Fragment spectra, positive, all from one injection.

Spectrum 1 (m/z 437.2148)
**large** 306.1207 [C13H16N5O4+] 110.0719 [C5H8N3+] 278.1258 [C12H16N5O3+] 269.1616 [C12H21N4O3+] 70.0660 [C4H8N+]
**medium** 262.1307 324.1314 [C13H18N5O5+] 86.0973 [C5H12N+] 391.2114 [C18H27N6O4+ (CH2O2 lost)] 156.0773 [C6H10N3O2+]
Which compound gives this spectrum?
Ion C19H29N6O6+, likely [M+H]+ of C19H28N6O6; structure open. Confidence 0.76. Elutes at 6.4 min.

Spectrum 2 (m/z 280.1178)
**large** 151.0958 150.0918 [C9H12NO+] 136.0625 234.1168 72.0816 [C4H10N+] 262.1127 70.0660 [C4H8N+] 162.0415 216.1022 [C13H14NO2+ (CH2O2 + H2O lost)] 86.0973 [C5H12N+]
Identity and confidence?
Ion C14H18NO5+, likely [M+H]+ of C14H17NO5; structure open. Class: Carboxylic acids and derivatives. Confidence 0.95. Elutes at 6.4 min.

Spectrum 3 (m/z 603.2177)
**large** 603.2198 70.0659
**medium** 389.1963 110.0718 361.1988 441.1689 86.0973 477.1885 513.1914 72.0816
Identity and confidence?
By mass alone: 110.0718 C5H8N3+, 86.0973 C5H12N+, 72.0816 C4H10N+, 70.0659 C4H8N+. Commonly read as 110.0718 (histidine immonium), 86.0973 (leucine or isoleucine immonium), 70.0659 (proline immonium), though other structures fit. No formula scored well. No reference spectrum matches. Elutes at 6.4 min.

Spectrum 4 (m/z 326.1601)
**large** 326.1611 [C16H24NO6+ precursor] 137.0601 [C8H9O2+] 213.1240 178.0867 [C10H12NO2+] 70.0659 [C4H8N+] 248.1287 [C14H18NO3+ (C2H6O3 lost)] 183.1497 88.0764 [C4H10NO+] 109.0528 [C6H7NO+•] 266.1390 [C14H20NO4+ (C2H4O2 lost)]
Annotation?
Tentative composition C16H24NO6+. Confidence 0.72. Elutes at 6.4 min.

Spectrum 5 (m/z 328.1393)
**large** 328.1424 [C15H22NO7+ precursor] 86.0972 [C5H12N+] 70.0659 [C4H8N+] 183.1135 281.1503 285.1605 310.1302 [C15H20NO6+ (H2O lost)] 215.1407 245.1293
**medium** 195.1131
Which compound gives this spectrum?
Tentative composition C15H22NO7+. This ion alone may not settle the call. Confidence 0.80. Elutes at 6.4 min.

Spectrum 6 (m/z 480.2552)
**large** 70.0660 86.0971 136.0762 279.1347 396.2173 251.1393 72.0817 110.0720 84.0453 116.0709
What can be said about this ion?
By mass alone: 136.0762 C8H10NO+, 116.0709 C5H10NO2+, 110.0720 C5H8N3+, 86.0971 C5H12N+, 84.0453 C4H6NO+, 72.0817 C4H10N+, 70.0660 C4H8N+. Commonly read as 136.0762 (tyrosine immonium), 110.0720 (histidine immonium), 86.0971 (leucine or isoleucine immonium), though other structures fit. No formula scored well. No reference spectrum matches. Elutes at 6.4 min.

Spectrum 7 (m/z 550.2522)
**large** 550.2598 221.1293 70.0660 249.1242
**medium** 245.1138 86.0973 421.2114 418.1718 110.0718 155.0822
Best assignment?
Precursor loses C5H7NO3 to 421.2114. By mass alone: 155.0822 C7H11N2O2+, 110.0718 C5H8N3+, 86.0973 C5H12N+, 70.0660 C4H8N+. Commonly read as 110.0718 (histidine immonium), 86.0973 (leucine or isoleucine immonium), 70.0660 (proline immonium), though other structures fit. Formula candidates: C28H37N3NaO7+ (score 0.13, explains 100%). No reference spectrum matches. Elutes at 6.5 min.

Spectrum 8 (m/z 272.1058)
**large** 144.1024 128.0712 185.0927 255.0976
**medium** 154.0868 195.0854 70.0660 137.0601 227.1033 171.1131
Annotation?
By mass alone: 154.0868 C8H12NO2+, 144.1024 C7H14NO2+, 128.0712 C6H10NO2+, 70.0660 C4H8N+. Formula candidates: C11H18N3O3S+ (score 0.26, explains 68%). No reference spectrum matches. Elutes at 6.5 min.

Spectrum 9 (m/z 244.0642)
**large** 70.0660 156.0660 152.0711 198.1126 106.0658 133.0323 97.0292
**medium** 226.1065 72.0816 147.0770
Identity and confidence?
By mass alone: 156.0660 C7H10NO3+, 152.0711 C8H10NO2+, 106.0658 C7H8N+, 97.0292 C5H5O2+, 72.0816 C4H10N+, 70.0660 C4H8N+. Commonly read as 70.0660 (proline immonium), though other structures fit. Formula candidates: C10H14NO4S+ (score 0.32, explains 73%). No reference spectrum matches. Elutes at 6.5 min.

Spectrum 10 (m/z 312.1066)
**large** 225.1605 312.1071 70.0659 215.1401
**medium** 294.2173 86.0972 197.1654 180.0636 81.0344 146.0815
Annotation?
Tentative composition C12H19NNaO7+. This ion alone may not settle the call. Elutes at 6.5 min.

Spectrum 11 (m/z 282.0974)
**large** 264.1218 70.0659 [C4H8N+] 182.0451 [C8H8NO4+] 282.0977 [C13H16NO6+ precursor] 72.0816 [C4H10N+] 110.0718
**medium** 130.0506 [C5H8NO3+] 153.0550 [C8H9O3+] 264.0876 [C13H14NO5+ (H2O lost)] 123.0919
Identity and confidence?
Ion C13H16NO6+, likely [M+H]+ of C13H15NO6; structure open. Confidence 0.72. Elutes at 6.5 min.

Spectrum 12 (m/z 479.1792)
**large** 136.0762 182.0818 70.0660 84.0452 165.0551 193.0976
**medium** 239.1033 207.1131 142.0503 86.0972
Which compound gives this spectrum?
By mass alone: 142.0503 C6H8NO3+, 136.0762 C8H10NO+, 86.0972 C5H12N+, 84.0452 C4H6NO+, 70.0660 C4H8N+. Commonly read as 136.0762 (tyrosine immonium), 86.0972 (leucine or isoleucine immonium), 84.0452 (glutamate or glutamine fragment), though other structures fit. No formula scored well. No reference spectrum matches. Elutes at 6.5 min.

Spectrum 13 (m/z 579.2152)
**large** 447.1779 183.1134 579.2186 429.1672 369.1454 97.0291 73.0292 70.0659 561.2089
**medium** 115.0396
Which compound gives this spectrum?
Precursor loses H2O to 561.2089. By mass alone: 115.0396 C5H7O3+, 97.0291 C5H5O2+, 73.0292 C3H5O2+, 70.0659 C4H8N+. Commonly read as 70.0659 (proline immonium), though other structures fit. No formula scored well. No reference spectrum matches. Elutes at 6.5 min.

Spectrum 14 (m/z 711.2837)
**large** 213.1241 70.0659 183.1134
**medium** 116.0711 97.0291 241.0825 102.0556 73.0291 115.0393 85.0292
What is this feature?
By mass alone: 116.0711 C5H10NO2+, 115.0393 C5H7O3+, 102.0556 C4H8NO2+, 97.0291 C5H5O2+, 85.0292 C4H5O2+, 73.0291 C3H5O2+, 70.0659 C4H8N+. Commonly read as 70.0659 (proline immonium), though other structures fit. No formula scored well. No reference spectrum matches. Elutes at 6.5 min.

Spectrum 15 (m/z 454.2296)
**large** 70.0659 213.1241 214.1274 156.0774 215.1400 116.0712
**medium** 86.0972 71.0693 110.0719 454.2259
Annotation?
By mass alone: 156.0774 C6H10N3O2+, 116.0712 C5H10NO2+, 110.0719 C5H8N3+, 86.0972 C5H12N+, 70.0659 C4H8N+. Commonly read as 110.0719 (histidine immonium), 86.0972 (leucine or isoleucine immonium), 70.0659 (proline immonium), though other structures fit. No formula scored well. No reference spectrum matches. Elutes at 6.5 min.

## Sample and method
Source given for the study: cereal vinegar sediment (food)
Mass spectrometer: Q Exactive HF-X
Study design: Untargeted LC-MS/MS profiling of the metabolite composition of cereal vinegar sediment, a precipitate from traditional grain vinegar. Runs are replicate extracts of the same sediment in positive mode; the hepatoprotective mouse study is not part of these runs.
Extract: 80% methanol
Method: positive mode, HSS T3, Q Exactive HF-X
Material: cereal vinegar sediment
Study: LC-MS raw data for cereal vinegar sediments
